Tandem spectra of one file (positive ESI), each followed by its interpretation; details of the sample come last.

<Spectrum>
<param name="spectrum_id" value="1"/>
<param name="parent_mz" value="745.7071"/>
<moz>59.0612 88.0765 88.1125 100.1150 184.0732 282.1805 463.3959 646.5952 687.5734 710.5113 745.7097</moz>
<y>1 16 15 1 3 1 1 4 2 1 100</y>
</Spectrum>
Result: Fragments with one fitting formula: 88.1125 C5H14N+, 88.0765 C4H10NO+, 59.0612 C2H7N2+. It comes off at 555 s.

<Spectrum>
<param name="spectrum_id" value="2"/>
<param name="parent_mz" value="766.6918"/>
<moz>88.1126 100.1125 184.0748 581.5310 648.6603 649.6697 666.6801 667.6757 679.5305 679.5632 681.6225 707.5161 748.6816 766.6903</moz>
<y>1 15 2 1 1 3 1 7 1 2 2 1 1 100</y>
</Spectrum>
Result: Fragments with one fitting formula: 100.1125 C6H14N+, 88.1126 C5H14N+. It comes off at 548 s.

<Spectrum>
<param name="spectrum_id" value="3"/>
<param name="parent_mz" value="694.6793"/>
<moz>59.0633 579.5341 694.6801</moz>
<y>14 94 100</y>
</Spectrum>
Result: Reads as inorganic or metal-containing ion. It comes off at 517 s.

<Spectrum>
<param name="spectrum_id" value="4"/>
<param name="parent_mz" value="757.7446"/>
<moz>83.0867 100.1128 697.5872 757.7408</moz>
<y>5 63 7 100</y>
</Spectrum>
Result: Fragments with one fitting formula: 100.1128 C6H14N+, 83.0867 C6H11+. It comes off at 553 s.

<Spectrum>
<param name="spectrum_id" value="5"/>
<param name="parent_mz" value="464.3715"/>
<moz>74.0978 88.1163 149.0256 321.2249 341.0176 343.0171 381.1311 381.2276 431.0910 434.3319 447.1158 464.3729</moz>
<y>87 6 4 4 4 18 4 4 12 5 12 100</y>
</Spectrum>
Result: Ion formula probably C28H50NO4+. A better scan would help confirm this. It comes off at 523 s.

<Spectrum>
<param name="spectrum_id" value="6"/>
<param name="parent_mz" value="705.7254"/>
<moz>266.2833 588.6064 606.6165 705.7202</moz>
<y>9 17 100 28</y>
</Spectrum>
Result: Tentative formulas, best first: C46H93N2O2+ (score 0.25, explains 90%). It comes off at 514 s.

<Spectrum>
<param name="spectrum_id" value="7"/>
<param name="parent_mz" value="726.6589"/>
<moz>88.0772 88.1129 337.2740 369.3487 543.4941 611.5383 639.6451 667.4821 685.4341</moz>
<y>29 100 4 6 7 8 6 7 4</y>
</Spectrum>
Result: Ion formula probably C44H88NO6+. A better scan would help confirm this. It comes off at 524 s.
Assigned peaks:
- 337.2740 C21H37O3+

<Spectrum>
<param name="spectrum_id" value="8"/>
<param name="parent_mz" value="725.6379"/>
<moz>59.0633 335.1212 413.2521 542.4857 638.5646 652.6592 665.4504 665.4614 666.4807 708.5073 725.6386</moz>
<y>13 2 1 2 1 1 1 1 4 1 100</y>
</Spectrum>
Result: Ion formula C43H85N2O6+; adduct and structure open. Another ion of the same compound would help confirm this. It comes off at 547 s.

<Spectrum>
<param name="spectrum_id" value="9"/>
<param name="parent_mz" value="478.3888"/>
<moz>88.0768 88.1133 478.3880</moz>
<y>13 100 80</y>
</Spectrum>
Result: Ion formula probably C29H52NO4+. It comes off at 538 s.
Assigned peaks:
- 478.3880 C29H52NO4+ (precursor)
- 88.1133 C5H14N+
- 88.0768 C4H10NO+

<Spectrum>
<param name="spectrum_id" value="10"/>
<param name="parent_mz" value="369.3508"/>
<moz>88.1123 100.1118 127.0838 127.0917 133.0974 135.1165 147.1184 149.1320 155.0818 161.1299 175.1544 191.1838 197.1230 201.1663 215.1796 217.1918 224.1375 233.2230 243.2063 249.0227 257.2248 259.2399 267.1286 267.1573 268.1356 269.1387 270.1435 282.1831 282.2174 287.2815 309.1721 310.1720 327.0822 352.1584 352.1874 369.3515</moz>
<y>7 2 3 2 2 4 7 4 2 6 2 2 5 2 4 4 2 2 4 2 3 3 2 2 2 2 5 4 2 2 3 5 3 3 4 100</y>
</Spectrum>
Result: Ion formula C27H45+; adduct and structure open. A better scan would help confirm this. It comes off at 527 s.

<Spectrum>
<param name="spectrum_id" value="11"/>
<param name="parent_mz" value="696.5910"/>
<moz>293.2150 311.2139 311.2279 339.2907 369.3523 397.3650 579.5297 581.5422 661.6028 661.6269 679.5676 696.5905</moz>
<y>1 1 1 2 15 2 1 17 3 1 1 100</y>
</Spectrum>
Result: Ion formula probably C45H78NO4+. Likely class: Steroids and steroid derivatives. It comes off at 554 s.
Assigned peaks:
- 696.5905 C45H78NO4+ (precursor)
- 679.5676 C45H75O4+ (loss of NH3)
- 369.3523 C27H45+
- 339.2907 C21H39O3+

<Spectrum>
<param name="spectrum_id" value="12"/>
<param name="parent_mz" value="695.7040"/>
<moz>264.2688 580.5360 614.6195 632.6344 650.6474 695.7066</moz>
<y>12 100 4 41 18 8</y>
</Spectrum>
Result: Ion formula probably C44H91N2O3+. Some main peaks are unassigned, so the spectrum may be mixed. It comes off at 534 s.

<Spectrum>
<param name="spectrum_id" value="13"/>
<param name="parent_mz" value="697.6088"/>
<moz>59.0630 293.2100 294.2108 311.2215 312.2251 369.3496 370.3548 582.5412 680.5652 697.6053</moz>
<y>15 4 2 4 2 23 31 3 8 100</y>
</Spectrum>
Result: Reads as inorganic or metal-containing ion. A better scan would help confirm this. It comes off at 521 s.

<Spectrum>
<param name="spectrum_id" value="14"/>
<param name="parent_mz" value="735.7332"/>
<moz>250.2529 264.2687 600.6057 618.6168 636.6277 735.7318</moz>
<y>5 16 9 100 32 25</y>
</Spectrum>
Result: A weak lead: Cer 47:2;O2, C47H91NO3, [M+NH4]+. It comes off at 519 s.
Assigned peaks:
- 735.7318 C47H95N2O3+ (precursor)
- 636.6277 C41H82NO3+ (loss of C6H13N)
- 618.6168 C41H80NO2+
- 264.2687 C18H34N+
- 250.2529 C17H32N+

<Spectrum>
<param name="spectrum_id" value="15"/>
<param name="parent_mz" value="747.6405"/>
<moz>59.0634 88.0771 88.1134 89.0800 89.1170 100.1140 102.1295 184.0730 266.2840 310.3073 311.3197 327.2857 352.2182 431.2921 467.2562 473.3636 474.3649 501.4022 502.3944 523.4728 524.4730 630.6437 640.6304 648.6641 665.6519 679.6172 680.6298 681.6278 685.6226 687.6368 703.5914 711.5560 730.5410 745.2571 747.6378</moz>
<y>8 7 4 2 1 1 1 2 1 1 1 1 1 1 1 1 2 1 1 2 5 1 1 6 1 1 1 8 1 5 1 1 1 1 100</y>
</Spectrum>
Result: Ion formula C49H83N2O3+; adduct and structure open. Another ion of the same compound would help confirm this. It comes off at 550 s.

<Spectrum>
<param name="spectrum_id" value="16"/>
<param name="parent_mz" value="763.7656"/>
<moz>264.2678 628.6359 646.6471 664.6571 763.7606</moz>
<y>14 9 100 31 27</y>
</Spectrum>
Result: Likely formula C49H95NO3 ([M+NH4]+, ion C49H99N2O3+). It comes off at 542 s.
Assigned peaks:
- 763.7606 C49H99N2O3+ (precursor)
- 646.6471 C43H84NO2+
- 264.2678 C18H34N+

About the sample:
Sample origin: Homo sapiens
Clinical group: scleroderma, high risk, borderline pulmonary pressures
Treatment: peak exercise
Material: plasma
Method: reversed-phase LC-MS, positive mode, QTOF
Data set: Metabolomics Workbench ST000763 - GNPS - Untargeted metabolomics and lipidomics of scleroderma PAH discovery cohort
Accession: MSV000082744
